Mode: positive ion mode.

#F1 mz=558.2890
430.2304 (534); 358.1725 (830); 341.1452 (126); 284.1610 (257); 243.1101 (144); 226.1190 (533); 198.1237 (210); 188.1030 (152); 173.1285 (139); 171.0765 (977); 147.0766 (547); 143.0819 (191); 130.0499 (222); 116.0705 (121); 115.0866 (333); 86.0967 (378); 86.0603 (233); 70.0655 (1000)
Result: Ion C23H40N7O9+, likely [M+H]+ of C23H39N7O9; structure open. Class: Carboxylic acids and derivatives. A better scan would help confirm this. (p = 0.91). Retention 76 s.
Peaks: m/z 70.0655 C4H8N+ | m/z 86.0603 C4H8NO+ | m/z 86.0967 C5H12N+ | m/z 115.0866 C5H11N2O+ | m/z 116.0705 C5H10NO2+ | m/z 130.0499 C5H8NO3+ | m/z 143.0819 C6H11N2O2+ | m/z 147.0766 C5H11N2O3+ | m/z 171.0765 C7H11N2O3+ | m/z 173.1285 C8H17N2O2+ | m/z 188.1030 C7H14N3O3+ | m/z 198.1237 C9H16N3O2+ | m/z 226.1190 C10H16N3O3+ | m/z 284.1610 C13H22N3O4+ | m/z 341.1452 C14H21N4O6+ | m/z 358.1725 C14H24N5O6+ | m/z 430.2304 C18H32N5O7+

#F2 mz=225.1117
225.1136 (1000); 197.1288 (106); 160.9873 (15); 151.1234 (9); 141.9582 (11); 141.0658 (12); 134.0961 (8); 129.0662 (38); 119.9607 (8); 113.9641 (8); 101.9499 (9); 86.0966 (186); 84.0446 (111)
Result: Low-mass fragments fit 86.0966 C5H12N+. Commonly read as 86.0966 (leucine or isoleucine immonium), though other structures fit. Formula: undetermined. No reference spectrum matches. Retention 107 s.

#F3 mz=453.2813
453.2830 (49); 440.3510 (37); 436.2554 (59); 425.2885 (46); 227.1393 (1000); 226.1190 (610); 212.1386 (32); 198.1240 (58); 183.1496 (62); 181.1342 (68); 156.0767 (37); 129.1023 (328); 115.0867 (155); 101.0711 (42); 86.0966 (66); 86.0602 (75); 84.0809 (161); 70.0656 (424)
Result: Ion C21H37N6O5+, likely [M+H]+ of C21H36N6O5; structure open. A better scan would help confirm this. (p = 0.73). Retention 176 s.
Peaks: m/z 70.0656 C4H8N+ | m/z 84.0809 C5H10N+ | m/z 86.0602 C4H8NO+ | m/z 86.0966 C5H12N+ | m/z 101.0711 C4H9N2O+ | m/z 115.0867 C5H11N2O+ | m/z 129.1023 C6H13N2O+ | m/z 181.1342 C10H17N2O+ | m/z 183.1496 C10H19N2O+ | m/z 198.1240 C9H16N3O2+ | m/z 226.1190 C10H16N3O3+ | m/z 227.1393 C11H19N2O3+ | m/z 425.2885 C20H37N6O4+ loss of CO | m/z 436.2554 C21H34N5O5+ loss of NH3 | m/z 453.2830 C21H37N6O5+ (precursor)

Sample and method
Organism or sample type: Alistipes finegoldii
Instrument: Q Exactive
Medium: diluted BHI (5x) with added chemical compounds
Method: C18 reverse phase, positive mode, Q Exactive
Setting: anaerobic culture
Time: 120 h
Extract: methanol-water (1:1)
Project: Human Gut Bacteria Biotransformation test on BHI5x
Keywords: Anaerobic bacteria, human gut microbiome, Biotransformation
